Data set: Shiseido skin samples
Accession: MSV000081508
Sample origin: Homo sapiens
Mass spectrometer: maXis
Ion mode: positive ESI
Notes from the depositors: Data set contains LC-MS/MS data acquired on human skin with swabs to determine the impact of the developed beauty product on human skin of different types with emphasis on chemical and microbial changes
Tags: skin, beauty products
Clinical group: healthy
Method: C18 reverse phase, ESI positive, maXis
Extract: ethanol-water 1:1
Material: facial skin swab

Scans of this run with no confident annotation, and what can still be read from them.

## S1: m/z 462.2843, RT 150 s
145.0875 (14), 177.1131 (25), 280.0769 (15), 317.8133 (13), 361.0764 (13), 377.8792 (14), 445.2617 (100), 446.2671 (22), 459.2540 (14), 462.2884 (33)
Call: Precursor loses NH3 to 445.2617. Ranked ion formulas (unconfirmed): C26H40NO6+ (51% of fragment height). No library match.

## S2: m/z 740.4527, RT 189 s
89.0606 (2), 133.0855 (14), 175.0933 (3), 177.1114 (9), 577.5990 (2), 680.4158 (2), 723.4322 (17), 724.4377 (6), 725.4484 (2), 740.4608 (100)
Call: Precursor loses NH3 to 723.4322. By mass alone: 89.0606 C4H9O2+. No confident formula. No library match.

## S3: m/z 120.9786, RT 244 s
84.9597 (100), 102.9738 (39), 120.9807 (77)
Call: Likely inorganic or metal-containing ion. This scan alone may not settle the call.

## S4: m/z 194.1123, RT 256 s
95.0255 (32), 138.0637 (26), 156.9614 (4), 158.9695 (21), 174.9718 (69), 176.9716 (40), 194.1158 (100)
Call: Likely inorganic or metal-containing ion. This scan alone may not settle the call.

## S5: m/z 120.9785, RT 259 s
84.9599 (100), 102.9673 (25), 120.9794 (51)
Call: Likely inorganic or metal-containing ion. This scan alone may not settle the call.

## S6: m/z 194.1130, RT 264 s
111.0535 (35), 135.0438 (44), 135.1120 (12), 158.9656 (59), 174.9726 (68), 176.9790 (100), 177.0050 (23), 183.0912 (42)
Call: Likely inorganic or metal-containing ion.

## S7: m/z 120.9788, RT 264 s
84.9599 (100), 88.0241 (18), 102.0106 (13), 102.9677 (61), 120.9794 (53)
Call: Likely inorganic or metal-containing ion. This scan alone may not settle the call.

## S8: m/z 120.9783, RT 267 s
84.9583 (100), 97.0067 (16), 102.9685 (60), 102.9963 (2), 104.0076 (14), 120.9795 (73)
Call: Likely inorganic or metal-containing ion.

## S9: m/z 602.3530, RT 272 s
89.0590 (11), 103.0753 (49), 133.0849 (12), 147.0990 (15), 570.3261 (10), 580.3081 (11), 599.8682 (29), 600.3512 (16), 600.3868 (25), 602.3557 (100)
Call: Precursor loses CH4O to 570.3261. By mass alone: 89.0590 C4H9O2+. Possible markers: 89.0590 (polyethylene glycol unit). No confident formula. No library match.

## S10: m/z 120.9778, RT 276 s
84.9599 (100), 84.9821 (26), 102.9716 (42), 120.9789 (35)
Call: Likely inorganic or metal-containing ion. This scan alone may not settle the call.

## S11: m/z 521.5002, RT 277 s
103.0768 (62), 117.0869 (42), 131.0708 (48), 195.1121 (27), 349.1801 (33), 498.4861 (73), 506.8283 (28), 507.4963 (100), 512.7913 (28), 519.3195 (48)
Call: No confident formula. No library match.

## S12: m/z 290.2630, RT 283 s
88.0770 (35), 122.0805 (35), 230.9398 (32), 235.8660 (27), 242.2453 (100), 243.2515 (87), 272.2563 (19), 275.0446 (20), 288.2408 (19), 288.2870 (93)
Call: By mass alone: 88.0770 C4H10NO+. No confident formula. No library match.

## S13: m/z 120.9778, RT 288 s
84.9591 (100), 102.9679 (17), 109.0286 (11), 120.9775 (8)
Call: Likely inorganic or metal-containing ion. This scan alone may not settle the call.

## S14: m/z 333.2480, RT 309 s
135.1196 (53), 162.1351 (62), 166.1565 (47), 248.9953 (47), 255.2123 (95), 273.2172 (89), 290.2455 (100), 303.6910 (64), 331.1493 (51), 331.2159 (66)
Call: No confident formula. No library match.

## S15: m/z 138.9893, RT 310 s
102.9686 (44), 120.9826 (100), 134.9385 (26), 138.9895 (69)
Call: Reads as calcium adduct ion (CaCH7O5+). This scan alone may not settle the call.
